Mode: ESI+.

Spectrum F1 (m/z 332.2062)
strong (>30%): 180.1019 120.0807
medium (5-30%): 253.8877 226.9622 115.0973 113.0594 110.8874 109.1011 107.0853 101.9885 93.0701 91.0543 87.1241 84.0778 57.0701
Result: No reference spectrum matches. Ranked ion formulas (unconfirmed): C16H30NO6+ (score 0.86, explains 69%). Under C16H30NO6+: fragments: 180.1019 C10H14NO2+, 120.0807 C8H10N+, 113.0594 C6H9O2+, 109.1011 C8H13+, 107.0853 C8H11+, 93.0701 C7H9+, 91.0543 C7H7+, 57.0701 C4H9+. Eluted at 2.5 min.

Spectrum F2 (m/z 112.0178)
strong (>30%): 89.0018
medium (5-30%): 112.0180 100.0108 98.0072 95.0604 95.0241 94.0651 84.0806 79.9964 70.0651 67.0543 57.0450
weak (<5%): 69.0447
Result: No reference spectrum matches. Formula: undetermined. Eluted at 2.5 min.

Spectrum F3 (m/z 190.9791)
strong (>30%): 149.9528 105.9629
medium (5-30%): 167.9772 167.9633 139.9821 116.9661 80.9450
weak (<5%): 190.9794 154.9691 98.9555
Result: Likely inorganic or metal-containing ion. Eluted at 2.5 min.

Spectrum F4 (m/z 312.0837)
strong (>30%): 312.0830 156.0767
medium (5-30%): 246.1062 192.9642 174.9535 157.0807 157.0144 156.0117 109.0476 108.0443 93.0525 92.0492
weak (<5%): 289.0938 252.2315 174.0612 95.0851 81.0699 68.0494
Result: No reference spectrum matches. Formula: undetermined. Low-mass fragments fit 156.0767 C6H10N3O2+, 108.0443 C6H6NO+, 95.0851 C7H11+, 92.0492 C6H6N+, 81.0699 C6H9+, 68.0494 C4H6N+. Eluted at 2.5 min.

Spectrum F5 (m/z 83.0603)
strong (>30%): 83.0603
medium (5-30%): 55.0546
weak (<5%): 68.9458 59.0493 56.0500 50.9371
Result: Ion C4H7N2+, likely [M+H]+ of C4H6N2; structure open. Eluted at 2.6 min.

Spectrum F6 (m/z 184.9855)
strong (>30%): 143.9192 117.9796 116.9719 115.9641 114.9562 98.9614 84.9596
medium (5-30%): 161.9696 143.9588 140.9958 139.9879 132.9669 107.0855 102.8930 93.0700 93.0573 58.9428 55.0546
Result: Likely inorganic or metal-containing ion. Eluted at 2.6 min.

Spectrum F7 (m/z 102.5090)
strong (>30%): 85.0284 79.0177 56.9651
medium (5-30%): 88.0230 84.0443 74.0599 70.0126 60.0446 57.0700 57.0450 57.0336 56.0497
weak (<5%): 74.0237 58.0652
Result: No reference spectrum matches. Formula: undetermined. Eluted at 2.6 min.

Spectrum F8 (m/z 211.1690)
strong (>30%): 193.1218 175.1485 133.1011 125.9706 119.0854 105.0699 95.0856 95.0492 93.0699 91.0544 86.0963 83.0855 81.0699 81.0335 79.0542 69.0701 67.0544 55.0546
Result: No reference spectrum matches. Formula: undetermined. Mass differences fit 2 H2O to 175.1485. Low-mass fragments fit 95.0856 C7H11+, 95.0492 C6H7O+, 93.0699 C7H9+, 83.0855 C6H11+, 81.0699 C6H9+, 81.0335 C5H5O+, 79.0542 C6H7+, 69.0701 C5H9+, 67.0544 C5H7+, 55.0546 C4H7+. Eluted at 2.7 min.

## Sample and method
Mass spectrometer: Q Exactive
Method: Q Exactive, positive mode, ddMS2
Run type: blank
Dataset: Mice GIMap Oesophagus Positive
